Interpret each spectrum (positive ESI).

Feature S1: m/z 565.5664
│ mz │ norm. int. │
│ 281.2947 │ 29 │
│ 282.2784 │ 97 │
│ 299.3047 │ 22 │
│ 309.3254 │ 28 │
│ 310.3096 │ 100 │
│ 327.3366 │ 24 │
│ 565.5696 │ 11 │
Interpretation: Likely N-[2-(hexadecanoylamino)ethyl]octadecanamide, CCCCCCCCCCCCCCCCCC(=O)NCCNC(=O)CCCCCCCCCCCCCCC or a close isomer (C36H72N2O2, [M+H]+). Estimated probability 0.73. Retention time: 7.4 min.
Ranked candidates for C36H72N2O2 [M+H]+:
N-[2-(hexadecanoylamino)ethyl]octadecanamide, CCCCCCCCCCCCCCCCCC(=O)NCCNC(=O)CCCCCCCCCCCCCCC: 0.73
none of these: 0.27

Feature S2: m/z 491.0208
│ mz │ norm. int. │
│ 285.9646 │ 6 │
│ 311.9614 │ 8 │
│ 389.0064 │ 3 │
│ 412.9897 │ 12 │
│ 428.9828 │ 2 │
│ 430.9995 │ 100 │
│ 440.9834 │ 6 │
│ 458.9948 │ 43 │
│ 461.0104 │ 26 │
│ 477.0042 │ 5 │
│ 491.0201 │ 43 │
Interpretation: Mass differences fit CH2O to 461.0104, CH4O to 458.9948, C2H4O2 to 430.9995. No formula scored well. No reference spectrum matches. Retention time: 7.4 min.

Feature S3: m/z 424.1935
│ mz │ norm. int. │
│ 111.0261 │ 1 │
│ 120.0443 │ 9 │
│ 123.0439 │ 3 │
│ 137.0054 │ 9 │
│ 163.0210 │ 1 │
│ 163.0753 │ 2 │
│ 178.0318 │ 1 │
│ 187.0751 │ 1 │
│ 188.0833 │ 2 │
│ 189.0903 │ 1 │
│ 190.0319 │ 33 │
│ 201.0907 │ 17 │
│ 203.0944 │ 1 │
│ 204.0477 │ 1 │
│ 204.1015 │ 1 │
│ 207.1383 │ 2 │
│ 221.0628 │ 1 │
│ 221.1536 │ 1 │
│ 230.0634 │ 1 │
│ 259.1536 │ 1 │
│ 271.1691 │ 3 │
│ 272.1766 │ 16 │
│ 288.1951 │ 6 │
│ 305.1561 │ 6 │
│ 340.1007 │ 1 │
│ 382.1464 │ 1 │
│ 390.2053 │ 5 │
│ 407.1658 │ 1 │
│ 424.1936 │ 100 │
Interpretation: Mass differences fit H2S to 390.2053. Low-mass fragments fit 123.0439 C7H7O2+. Ranked ion formulas (unconfirmed): C25H30NO3S+, score 0.85; C19H31NNaO8+, score 0.13. Top candidate: [M+H]+ of C25H29NO3S. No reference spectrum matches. Retention time: 7.3 min.

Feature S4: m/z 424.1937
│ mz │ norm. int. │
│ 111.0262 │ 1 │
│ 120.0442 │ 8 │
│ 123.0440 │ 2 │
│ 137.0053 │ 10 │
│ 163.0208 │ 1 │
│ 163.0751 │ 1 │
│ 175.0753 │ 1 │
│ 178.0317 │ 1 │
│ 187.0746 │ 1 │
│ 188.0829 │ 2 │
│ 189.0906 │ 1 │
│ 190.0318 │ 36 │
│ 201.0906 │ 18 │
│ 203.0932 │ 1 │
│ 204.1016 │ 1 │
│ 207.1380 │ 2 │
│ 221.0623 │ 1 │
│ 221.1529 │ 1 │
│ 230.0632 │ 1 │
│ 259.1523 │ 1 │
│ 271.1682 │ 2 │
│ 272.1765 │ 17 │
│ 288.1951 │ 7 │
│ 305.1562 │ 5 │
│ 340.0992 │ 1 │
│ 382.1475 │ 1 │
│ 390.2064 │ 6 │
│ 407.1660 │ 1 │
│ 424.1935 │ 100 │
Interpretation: Mass differences fit H2S to 390.2064. Low-mass fragments fit 123.0440 C7H7O2+. Ranked ion formulas (unconfirmed): C25H30NO3S+, score 0.86; C19H31NNaO8+, score 0.14. Top candidate: [M+H]+ of C25H29NO3S. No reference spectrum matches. Retention time: 7.5 min.

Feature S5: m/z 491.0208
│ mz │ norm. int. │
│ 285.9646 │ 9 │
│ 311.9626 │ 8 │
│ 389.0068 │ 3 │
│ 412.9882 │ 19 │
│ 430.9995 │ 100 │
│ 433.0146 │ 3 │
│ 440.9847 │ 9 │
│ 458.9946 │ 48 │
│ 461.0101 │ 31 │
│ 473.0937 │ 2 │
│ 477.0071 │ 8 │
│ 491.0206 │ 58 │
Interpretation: Mass differences fit CH2O to 461.0101, CH4O to 458.9946, C2H4O2 to 430.9995. No formula scored well. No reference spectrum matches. Retention time: 7.3 min.

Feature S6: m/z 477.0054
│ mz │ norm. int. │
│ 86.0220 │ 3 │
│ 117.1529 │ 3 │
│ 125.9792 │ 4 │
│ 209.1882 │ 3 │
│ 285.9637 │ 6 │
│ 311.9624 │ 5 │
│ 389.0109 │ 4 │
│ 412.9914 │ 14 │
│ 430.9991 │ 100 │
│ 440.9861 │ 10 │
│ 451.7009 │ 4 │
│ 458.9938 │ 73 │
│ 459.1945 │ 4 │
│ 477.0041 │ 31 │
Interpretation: Mass differences fit H2O to 458.9938, CH2O2 to 430.9991. No formula scored well. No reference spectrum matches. Retention time: 7.7 min.

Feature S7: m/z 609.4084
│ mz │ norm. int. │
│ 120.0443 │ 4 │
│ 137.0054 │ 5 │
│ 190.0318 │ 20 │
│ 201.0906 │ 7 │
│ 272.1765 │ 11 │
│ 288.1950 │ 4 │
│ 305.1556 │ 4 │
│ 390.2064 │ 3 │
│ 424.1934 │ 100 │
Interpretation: Ranked ion formulas (unconfirmed): C37H57N2O3S+, score 0.10. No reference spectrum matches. Retention time: 7.5 min.

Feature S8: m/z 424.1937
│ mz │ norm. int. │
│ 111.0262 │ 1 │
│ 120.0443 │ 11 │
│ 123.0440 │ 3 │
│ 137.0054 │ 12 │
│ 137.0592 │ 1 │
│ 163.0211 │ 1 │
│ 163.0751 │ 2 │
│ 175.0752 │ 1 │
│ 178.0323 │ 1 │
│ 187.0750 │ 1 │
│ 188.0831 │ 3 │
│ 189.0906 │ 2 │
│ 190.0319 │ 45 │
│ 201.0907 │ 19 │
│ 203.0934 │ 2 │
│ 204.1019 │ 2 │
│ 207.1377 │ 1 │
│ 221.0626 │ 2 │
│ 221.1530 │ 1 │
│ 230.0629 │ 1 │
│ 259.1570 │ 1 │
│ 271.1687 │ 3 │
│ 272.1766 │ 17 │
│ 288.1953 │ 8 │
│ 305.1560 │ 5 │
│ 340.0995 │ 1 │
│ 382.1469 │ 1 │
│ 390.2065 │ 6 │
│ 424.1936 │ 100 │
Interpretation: Mass differences fit H2S to 390.2065. Low-mass fragments fit 123.0440 C7H7O2+. Ranked ion formulas (unconfirmed): C25H30NO3S+, score 0.84; C19H31NNaO8+, score 0.12. Top candidate: [M+H]+ of C25H29NO3S. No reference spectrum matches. Retention time: 7.6 min.

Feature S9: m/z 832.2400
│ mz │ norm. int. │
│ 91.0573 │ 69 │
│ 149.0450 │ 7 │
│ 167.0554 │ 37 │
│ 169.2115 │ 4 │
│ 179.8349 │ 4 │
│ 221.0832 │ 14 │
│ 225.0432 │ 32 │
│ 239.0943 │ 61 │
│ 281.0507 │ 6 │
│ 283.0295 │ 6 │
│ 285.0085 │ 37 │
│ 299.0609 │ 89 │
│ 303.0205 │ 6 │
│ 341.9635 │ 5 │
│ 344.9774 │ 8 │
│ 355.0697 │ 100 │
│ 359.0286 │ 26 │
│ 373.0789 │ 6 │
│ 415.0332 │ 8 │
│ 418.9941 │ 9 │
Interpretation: Likely siloxane background ion. Estimated probability 0.95. Retention time: 7.6 min.

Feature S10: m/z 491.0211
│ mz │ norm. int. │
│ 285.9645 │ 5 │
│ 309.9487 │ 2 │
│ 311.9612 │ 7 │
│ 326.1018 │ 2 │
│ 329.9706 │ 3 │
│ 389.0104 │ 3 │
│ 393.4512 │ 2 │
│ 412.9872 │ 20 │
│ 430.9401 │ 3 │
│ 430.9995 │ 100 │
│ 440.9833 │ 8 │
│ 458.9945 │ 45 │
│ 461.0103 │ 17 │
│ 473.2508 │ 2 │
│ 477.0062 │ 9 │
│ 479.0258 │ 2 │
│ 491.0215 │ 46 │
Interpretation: Mass differences fit CH2O to 461.0103, CH4O to 458.9945, C2H4O2 to 430.9995. Ranked ion formulas (unconfirmed): C11H17N4O14P2+, score 0.18. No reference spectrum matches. Retention time: 7.5 min.

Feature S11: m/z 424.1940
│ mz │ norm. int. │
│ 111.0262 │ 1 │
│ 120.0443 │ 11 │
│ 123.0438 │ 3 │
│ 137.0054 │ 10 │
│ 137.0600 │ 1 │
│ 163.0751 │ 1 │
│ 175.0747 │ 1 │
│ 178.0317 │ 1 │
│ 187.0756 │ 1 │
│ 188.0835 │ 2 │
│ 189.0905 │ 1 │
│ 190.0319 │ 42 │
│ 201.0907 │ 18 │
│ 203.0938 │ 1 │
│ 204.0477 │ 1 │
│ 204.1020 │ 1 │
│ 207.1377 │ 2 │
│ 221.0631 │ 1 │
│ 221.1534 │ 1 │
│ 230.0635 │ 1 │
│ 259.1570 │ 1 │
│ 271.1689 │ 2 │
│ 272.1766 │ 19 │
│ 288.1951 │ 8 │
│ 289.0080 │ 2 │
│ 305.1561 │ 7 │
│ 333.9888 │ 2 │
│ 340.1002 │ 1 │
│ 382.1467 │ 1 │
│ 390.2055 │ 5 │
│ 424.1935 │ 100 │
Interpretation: Mass differences fit H2S to 390.2055. Ranked ion formulas (unconfirmed): C25H30NO3S+, score 0.82; C19H31NNaO8+, score 0.18. Top candidate: [M+H]+ of C25H29NO3S. If C25H30NO3S+: main product ions: 305.1561 C18H25O2S+, 288.1951 C18H26NO2+, 201.0907 C13H13O2+, 190.0319 C10H8NOS+, 137.0054 C7H5OS+, 120.0443 C7H6NO+. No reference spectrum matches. Retention time: 7.7 min.

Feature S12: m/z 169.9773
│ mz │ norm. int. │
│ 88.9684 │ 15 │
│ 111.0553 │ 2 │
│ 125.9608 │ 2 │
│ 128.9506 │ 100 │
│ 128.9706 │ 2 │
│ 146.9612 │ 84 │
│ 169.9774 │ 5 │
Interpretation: Likely inorganic or metal-containing ion. Estimated probability 0.80. Retention time: 7.8 min.

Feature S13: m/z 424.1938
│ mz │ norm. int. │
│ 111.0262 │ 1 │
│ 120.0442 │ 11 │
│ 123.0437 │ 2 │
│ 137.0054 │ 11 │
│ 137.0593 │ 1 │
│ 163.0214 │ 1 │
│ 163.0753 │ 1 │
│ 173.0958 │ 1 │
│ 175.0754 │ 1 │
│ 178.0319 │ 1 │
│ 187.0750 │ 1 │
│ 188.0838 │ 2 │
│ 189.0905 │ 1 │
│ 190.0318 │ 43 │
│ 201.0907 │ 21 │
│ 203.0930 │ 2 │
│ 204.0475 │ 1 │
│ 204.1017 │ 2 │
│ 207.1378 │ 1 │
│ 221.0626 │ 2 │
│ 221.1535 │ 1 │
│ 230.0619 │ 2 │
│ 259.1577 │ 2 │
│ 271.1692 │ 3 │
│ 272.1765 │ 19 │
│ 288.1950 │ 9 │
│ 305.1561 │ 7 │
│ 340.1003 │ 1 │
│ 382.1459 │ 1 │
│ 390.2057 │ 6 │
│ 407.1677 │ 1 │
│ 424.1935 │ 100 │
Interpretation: Mass differences fit H2S to 390.2057. Low-mass fragments fit 123.0437 C7H7O2+. Ranked ion formulas (unconfirmed): C25H30NO3S+, score 0.60. Top candidate: [M+H]+ of C25H29NO3S. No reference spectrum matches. Retention time: 7.4 min.

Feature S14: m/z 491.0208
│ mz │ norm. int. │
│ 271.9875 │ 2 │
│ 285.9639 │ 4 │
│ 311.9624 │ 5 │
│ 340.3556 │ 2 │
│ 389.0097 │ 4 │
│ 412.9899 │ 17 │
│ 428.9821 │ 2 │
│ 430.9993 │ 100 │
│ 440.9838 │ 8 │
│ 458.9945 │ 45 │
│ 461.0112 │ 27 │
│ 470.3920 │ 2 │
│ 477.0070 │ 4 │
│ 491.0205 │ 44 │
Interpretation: Mass differences fit CH4O to 458.9945, C2H4O2 to 430.9993. No formula scored well. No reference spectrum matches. Retention time: 7.6 min.

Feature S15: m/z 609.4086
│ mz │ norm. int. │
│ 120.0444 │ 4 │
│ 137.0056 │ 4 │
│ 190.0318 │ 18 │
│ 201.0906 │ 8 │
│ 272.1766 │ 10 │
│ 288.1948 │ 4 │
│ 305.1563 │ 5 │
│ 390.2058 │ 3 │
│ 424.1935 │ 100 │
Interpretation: Ranked ion formulas (unconfirmed): C37H57N2O3S+, score 0.08. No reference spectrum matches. Retention time: 7.3 min.

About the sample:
Source: Pseudomonas
Acquired on: Q Exactive
Fraction: 16
Project: Fractions Pseudomonas
Keywords: Bioactivity guided fractionation
